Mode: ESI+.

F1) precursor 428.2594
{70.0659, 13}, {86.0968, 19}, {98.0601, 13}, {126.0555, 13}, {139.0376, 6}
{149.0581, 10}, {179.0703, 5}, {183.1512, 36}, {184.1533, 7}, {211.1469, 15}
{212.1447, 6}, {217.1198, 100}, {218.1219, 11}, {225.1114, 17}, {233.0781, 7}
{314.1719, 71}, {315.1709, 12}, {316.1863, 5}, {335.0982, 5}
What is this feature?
Small ions: 86.0968 C5H12N+, 70.0659 C4H8N+. Possible markers: 86.0968 (leucine or isoleucine immonium). Formula candidates: C21H38N3O4S+ (89% of fragment height). tR 90 s.

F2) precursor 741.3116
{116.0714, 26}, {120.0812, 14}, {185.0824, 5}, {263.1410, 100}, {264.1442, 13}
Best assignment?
Small ions: 120.0812 C8H10N+, 116.0714 C5H10NO2+. tR 152 s.

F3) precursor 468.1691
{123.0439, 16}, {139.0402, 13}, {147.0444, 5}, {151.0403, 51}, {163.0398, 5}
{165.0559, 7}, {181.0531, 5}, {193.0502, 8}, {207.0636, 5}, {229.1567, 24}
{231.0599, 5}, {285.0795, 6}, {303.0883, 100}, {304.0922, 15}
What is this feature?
Ion formula probably C25H26NO8+. (p = 0.51). tR 178 s.
Fragment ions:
m/z 303.0883 C16H15O6+
m/z 193.0502 C10H9O4+
m/z 165.0559 C9H9O3+
m/z 163.0398 C9H7O3+
m/z 151.0403 C8H7O3+
m/z 147.0444 C9H7O2+
m/z 139.0402 C7H7O3+
m/z 123.0439 C7H7O2+

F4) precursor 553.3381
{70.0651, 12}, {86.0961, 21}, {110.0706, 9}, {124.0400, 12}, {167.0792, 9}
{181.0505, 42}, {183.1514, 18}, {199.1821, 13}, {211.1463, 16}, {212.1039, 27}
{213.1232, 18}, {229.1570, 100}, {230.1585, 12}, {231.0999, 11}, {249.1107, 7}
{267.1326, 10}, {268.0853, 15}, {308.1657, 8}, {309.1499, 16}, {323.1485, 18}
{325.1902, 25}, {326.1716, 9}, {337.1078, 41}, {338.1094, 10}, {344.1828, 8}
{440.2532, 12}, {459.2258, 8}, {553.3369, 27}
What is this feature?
Ion formula probably C26H45N6O7+. This spectrum alone may not be enough to confirm it. (p = 0.62). tR 193 s.
Possible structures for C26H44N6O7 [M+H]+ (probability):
CC(C)CC(N)C(=O)N1CCCC1C(=O)NC(C(=O)N1CCCC1C(=O)NC(CCC(N)=O)C(=O)O)C(C)C 0.26
CCC(C)C(N)C(=O)N1CCCC1C(=O)NC(C(=O)N1CCCC1C(=O)NC(CCC(N)=O)C(=O)O)C(C)C (in silico) 0.03
not listed 0.71
Fragment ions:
m/z 553.3369 precursor
m/z 344.1828 C15H26N3O6+
m/z 326.1716 C15H24N3O5+
m/z 325.1902 C15H25N4O4+
m/z 309.1499 C9H21N6O6+
m/z 229.1570 C11H21N2O3+
m/z 213.1232 C10H17N2O3+
m/z 212.1039 C9H14N3O3+
m/z 211.1463 C11H19N2O2+
m/z 199.1821 C11H23N2O+
m/z 183.1514 C10H19N2O+
m/z 124.0400 C6H6NO2+
m/z 110.0706 C5H8N3+
m/z 86.0961 C5H12N+
m/z 70.0651 C4H8N+

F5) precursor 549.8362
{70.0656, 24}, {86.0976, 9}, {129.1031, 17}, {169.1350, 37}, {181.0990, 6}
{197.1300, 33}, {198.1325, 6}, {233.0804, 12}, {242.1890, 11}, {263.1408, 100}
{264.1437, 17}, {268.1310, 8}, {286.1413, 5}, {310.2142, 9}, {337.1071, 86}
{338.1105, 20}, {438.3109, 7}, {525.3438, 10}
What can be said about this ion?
Small ions: 86.0976 C5H12N+, 70.0656 C4H8N+. Possible markers: 70.0656 (proline immonium). tR 226 s.

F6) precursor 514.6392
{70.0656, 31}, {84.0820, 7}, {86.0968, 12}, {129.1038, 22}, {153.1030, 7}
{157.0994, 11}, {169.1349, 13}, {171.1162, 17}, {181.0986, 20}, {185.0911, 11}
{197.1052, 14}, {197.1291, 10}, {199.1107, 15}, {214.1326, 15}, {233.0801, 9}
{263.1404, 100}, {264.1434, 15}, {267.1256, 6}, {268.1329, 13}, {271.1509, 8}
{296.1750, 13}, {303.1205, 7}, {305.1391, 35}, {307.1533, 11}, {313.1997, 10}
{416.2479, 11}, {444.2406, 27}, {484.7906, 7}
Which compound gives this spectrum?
Small ions: 129.1038 C6H13N2O+, 86.0968 C5H12N+, 84.0820 C5H10N+, 70.0656 C4H8N+. Possible markers: 70.0656 (proline immonium). tR 229 s.

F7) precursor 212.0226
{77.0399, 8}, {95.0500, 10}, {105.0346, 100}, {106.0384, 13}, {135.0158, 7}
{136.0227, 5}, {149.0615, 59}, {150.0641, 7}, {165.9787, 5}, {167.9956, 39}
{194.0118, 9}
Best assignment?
Ion C9H10NOS2+, likely [M+H]+ of C9H9NOS2; structure open. (p = 0.74). tR 260 s.
Fragment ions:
m/z 167.9956 C7H6NS2+ (loss of C2H4O)
m/z 165.9787 C7H4NS2+ (loss of C2H6O)
m/z 136.0227 C7H6NS+ (loss of C2H4OS)
m/z 105.0346 C7H5O+
m/z 95.0500 C6H7O+
m/z 77.0399 C6H5+

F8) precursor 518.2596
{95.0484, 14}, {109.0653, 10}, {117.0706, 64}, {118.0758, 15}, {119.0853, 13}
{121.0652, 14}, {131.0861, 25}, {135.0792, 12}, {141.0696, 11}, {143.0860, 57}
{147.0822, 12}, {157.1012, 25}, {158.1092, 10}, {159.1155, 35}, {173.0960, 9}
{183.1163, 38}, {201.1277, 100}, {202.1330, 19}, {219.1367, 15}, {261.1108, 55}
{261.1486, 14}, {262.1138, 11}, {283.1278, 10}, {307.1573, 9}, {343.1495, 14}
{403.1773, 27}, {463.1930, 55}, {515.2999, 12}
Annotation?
Ion C24H40NO11+, likely [M+NH4]+ of C24H36O11; structure open. (p = 0.88). tR 301 s.
Fragment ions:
m/z 403.1773 C22H27O7+
m/z 307.1573 C17H23O5+
m/z 261.1486 C16H21O3+
m/z 261.1108 C15H17O4+
m/z 219.1367 C14H19O2+
m/z 201.1277 C14H17O+
m/z 183.1163 C14H15+
m/z 173.0960 C12H13O+
m/z 157.1012 C12H13+
m/z 147.0822 C10H11O+
m/z 143.0860 C11H11+
m/z 141.0696 C11H9+
m/z 131.0861 C10H11+
m/z 121.0652 C8H9O+
m/z 119.0853 C9H11+
m/z 117.0706 C9H9+
m/z 109.0653 C7H9O+
m/z 95.0484 C6H7O+

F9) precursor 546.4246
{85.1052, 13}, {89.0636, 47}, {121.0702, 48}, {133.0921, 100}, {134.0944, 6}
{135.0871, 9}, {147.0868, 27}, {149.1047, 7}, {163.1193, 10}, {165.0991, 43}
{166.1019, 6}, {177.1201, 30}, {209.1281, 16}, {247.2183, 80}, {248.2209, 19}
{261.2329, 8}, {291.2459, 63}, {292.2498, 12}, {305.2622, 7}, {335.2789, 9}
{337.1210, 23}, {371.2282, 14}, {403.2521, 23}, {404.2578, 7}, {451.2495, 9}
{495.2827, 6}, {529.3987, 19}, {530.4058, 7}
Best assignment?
Neutral losses: NH3 to 529.3987. tR 430 s.

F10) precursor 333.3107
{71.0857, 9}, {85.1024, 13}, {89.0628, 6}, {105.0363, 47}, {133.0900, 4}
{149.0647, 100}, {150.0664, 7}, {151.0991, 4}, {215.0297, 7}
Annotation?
Small ions: 85.1024 C6H13+, 71.0857 C5H11+. tR 440 s.

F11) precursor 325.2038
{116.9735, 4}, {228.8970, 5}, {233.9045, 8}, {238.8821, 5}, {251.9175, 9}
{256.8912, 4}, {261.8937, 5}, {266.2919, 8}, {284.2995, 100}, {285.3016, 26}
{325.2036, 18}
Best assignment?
Ion formula probably C18H29O5+. This spectrum alone may not be enough to confirm it. Some main peaks are unassigned, so the spectrum may be mixed. tR 561 s.

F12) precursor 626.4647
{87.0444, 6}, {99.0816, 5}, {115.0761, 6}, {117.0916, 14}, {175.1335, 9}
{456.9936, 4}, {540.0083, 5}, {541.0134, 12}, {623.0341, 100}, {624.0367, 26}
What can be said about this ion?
Small ions: 99.0816 C6H11O+, 87.0444 C4H7O2+. tR 663 s.

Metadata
Organism: Homo sapiens
Instrument: maXis
Preparation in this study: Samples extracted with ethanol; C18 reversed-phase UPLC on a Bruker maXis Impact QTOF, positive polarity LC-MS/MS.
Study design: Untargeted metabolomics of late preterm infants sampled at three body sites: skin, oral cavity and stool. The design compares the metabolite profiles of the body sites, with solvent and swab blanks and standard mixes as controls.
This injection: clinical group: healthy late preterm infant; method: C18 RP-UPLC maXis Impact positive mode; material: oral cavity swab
